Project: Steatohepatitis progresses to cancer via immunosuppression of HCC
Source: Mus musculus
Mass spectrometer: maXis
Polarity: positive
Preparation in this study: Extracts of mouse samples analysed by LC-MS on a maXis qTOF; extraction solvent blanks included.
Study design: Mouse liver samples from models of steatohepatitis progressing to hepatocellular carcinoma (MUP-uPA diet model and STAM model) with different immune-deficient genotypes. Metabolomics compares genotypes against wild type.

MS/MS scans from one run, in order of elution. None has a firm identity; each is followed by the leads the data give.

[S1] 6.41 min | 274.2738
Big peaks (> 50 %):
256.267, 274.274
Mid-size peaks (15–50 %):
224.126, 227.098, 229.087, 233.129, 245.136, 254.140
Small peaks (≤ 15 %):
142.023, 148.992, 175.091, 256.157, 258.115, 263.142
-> Tentative composition C16H36NO2+. Some main peaks are unassigned, so the spectrum may be mixed.

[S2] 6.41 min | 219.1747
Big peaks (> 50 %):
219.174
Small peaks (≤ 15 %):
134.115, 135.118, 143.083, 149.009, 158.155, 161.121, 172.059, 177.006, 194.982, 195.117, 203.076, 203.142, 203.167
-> Low-mass fragments fit 135.118 C10H15+. No confident formula. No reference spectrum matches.

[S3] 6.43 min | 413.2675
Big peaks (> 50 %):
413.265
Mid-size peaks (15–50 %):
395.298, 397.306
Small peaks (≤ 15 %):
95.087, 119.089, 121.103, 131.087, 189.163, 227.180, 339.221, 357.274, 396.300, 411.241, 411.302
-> Tentative composition C24H38NaO4+. A better scan would help confirm this.

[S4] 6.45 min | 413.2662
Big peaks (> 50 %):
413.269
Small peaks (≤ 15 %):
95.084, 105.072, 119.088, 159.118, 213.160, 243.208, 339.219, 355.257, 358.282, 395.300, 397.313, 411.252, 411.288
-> Tentative composition C24H38NaO4+.

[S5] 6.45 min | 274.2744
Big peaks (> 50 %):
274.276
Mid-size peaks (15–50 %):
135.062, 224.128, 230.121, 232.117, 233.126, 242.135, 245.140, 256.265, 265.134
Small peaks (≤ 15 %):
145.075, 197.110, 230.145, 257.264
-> Neutral losses: H2O to 256.265. Tentative composition C16H36NO2+. Some main peaks are unassigned, so the spectrum may be mixed.

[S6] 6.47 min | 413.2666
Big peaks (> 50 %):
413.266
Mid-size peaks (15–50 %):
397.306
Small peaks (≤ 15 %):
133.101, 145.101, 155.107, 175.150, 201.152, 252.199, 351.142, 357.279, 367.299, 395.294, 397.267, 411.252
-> Tentative composition C24H38NaO4+. A better scan would help confirm this.

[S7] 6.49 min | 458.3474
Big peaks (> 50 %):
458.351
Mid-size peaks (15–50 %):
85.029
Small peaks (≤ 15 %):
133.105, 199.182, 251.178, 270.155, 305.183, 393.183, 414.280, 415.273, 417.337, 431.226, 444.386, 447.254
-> Tentative composition C25H48NO6+. A better scan would help confirm this.

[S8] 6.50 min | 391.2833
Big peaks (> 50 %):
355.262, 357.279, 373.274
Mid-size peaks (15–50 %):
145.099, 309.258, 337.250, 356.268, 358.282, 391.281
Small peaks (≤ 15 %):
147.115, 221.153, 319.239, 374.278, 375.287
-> Neutral losses: H2O to 373.274, 2 H2O to 355.262. The ion is C24H39O4+. A better scan would help confirm this.

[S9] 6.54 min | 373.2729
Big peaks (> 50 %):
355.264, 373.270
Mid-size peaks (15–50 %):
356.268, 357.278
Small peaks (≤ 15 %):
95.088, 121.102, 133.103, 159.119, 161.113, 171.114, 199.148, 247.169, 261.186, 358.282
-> Neutral losses: H2O to 355.264. Low-mass fragments fit 121.102 C9H13+. No confident formula. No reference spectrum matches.

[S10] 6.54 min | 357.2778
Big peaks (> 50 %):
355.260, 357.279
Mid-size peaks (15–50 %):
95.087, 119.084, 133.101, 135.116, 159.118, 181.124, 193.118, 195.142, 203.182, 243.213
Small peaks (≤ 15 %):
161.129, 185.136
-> Main product ions: 159.118 C12H15+, 133.101 C10H13+, 95.087 C7H11+. Tentative composition C24H37O2+.

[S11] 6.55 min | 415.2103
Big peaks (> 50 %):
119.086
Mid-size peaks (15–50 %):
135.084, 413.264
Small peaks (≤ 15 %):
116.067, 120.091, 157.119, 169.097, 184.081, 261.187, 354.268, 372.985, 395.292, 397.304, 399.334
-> C24H31O6+; most likely C24H30O6 as [M+H]+. No structure assigned.

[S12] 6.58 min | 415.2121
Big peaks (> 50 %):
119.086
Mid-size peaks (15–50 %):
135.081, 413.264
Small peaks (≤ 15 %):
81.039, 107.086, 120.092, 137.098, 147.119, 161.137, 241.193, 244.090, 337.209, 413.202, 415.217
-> C24H31O6+; most likely C24H30O6 as [M+H]+. No structure assigned.

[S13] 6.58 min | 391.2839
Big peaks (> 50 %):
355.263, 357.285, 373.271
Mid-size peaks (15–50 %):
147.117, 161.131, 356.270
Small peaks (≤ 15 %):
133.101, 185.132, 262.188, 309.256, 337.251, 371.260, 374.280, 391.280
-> Neutral losses: 2 H2O to 355.263. Fragment formulas: 355.263 C24H35O2+, 147.117 C11H15+, 133.101 C10H13+. The ion is C24H39O4+.

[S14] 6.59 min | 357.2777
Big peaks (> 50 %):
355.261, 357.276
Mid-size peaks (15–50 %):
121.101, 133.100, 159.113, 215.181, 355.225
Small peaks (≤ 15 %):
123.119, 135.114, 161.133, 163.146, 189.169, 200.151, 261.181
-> Low-mass fragments fit 161.133 C12H17+, 121.101 C9H13+. No confident formula. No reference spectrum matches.

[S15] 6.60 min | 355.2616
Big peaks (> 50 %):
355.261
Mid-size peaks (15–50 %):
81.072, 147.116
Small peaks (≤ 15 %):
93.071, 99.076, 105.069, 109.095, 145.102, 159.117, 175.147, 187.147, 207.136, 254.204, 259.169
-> Low-mass fragments fit 159.117 C12H15+, 147.116 C11H15+, 145.102 C11H13+, 105.069 C8H9+, 93.071 C7H9+. No confident formula. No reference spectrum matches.

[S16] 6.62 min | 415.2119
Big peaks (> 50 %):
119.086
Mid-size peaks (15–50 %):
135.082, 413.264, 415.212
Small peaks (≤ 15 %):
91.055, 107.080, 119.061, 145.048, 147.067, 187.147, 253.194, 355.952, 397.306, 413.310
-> C24H31O6+; most likely C24H30O6 as [M+H]+. No structure assigned. A better scan would help confirm this.

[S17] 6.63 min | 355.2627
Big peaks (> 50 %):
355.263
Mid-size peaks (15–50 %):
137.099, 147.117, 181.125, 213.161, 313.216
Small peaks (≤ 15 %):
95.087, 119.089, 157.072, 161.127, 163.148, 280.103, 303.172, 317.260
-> Neutral losses: C3H6 to 313.216. Fragments: 313.216 C21H29O2+, 163.148 C12H19+, 147.117 C11H15+. Tentative composition C24H35O2+.

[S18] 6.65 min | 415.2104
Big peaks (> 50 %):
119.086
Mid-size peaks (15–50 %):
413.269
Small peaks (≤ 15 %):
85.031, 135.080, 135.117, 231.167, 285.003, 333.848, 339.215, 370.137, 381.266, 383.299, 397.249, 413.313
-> C24H31O6+; most likely C24H30O6 as [M+H]+. No structure assigned.

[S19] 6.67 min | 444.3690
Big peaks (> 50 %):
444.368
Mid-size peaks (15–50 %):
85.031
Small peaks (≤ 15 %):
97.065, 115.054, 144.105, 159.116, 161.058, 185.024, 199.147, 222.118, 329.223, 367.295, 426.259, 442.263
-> Tentative composition C25H50NO5+. A better scan would help confirm this.

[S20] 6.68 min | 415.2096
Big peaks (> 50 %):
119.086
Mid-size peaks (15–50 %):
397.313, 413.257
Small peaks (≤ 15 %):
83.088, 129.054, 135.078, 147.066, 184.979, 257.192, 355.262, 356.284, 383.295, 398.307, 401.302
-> Tentative composition C22H32NaO6+.

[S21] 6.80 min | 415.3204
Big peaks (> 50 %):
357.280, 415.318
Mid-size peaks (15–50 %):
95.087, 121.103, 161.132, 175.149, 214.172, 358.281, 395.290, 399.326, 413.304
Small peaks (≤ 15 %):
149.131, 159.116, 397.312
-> Neutral losses: H2O to 397.312. Low-mass fragments fit 161.132 C12H17+. No confident formula. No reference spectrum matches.

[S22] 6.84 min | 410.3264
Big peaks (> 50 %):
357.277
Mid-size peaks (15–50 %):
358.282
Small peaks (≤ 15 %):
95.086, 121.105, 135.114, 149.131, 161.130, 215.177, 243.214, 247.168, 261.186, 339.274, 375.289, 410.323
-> The ion is C24H44NO4+. A better scan would help confirm this.

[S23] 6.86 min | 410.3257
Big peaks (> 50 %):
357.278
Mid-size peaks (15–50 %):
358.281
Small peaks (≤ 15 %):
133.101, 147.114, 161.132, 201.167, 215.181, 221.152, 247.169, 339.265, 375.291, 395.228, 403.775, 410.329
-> [M+NH4]+ of C24H40O4; probably ChenoDeoxyCholic acid, CC(CCC(=O)O)C1CCC2C3C(O)CC4CC(O)CCC4(C)C3CCC12C or a near isomer. A better scan would help confirm this.
Chance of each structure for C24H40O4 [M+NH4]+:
  Deoxycholic acid, CC(CCC(=O)O)C1CCC2C3CCC4CC(O)CCC4(C)C3CC(O)C12C 30%
  ChenoDeoxyCholic acid, CC(CCC(=O)O)C1CCC2C3C(O)CC4CC(O)CCC4(C)C3CCC12C 8%
  Hyodeoxycholic acid, CC(CCC(=O)O)C1CCC2C3CC(O)C4CC(O)CCC4(C)C3CCC12C 8%
  CC(CCC(=O)O)C1CCC2C3CCC4CC(O)CCC4(C)C3C(O)CC12C 4%
  none of these 50%

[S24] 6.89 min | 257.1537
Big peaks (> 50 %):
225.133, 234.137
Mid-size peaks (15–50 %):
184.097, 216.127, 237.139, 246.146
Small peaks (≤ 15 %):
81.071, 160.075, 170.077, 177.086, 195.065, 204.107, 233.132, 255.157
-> Low-mass fragments fit 81.071 C6H9+. No confident formula. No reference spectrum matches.

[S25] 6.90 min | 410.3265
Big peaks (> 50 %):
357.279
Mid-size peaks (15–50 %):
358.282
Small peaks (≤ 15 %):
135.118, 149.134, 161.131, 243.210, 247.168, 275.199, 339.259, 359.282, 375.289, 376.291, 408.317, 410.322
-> Peaks explained: 375.289 C24H39O3+, 357.279 C24H37O2+, 149.134 C11H17+. [M+NH4]+ of C24H40O4; probably ChenoDeoxyCholic acid, CC(CCC(=O)O)C1CCC2C3C(O)CC4CC(O)CCC4(C)C3CCC12C or a near isomer.
Chance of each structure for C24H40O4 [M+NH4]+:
  Deoxycholic acid, CC(CCC(=O)O)C1CCC2C3CCC4CC(O)CCC4(C)C3CC(O)C12C 20%
  Hyodeoxycholic acid, CC(CCC(=O)O)C1CCC2C3CC(O)C4CC(O)CCC4(C)C3CCC12C 12%
  ChenoDeoxyCholic acid, CC(CCC(=O)O)C1CCC2C3C(O)CC4CC(O)CCC4(C)C3CCC12C 8%
  11beta,12beta-Dihydroxy-5beta-cholan-24-oic Acid, CC(CCC(=O)O)C1CCC2C3CCC4CCCCC4(C)C3C(O)C(O)C12C 7%
  CC(CCC(=O)O)C1CCC2C3CCC4CC(O)CCC4(C)C3C(O)CC12C 6%
  none of these 47%

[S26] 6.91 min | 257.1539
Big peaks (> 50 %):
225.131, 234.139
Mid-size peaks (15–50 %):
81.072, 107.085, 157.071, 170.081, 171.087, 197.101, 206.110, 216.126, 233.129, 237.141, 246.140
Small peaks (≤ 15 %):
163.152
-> Low-mass fragments fit 107.085 C8H11+. No confident formula. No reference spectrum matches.

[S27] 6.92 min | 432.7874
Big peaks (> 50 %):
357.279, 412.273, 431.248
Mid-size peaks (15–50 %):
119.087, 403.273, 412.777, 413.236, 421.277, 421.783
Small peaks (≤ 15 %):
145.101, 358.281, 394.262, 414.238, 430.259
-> Low-mass fragments fit 145.101 C11H13+. No confident formula. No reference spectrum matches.

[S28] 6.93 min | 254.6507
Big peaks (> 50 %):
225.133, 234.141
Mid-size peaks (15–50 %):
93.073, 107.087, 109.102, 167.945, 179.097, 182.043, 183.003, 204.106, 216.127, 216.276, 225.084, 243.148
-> No confident formula. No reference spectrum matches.

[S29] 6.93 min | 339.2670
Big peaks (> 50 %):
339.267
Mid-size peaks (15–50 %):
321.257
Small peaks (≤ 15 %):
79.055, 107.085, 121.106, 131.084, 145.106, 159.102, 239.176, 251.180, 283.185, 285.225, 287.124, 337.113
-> Neutral losses: H2O to 321.257. Low-mass fragments fit 107.085 C8H11+. No confident formula. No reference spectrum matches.
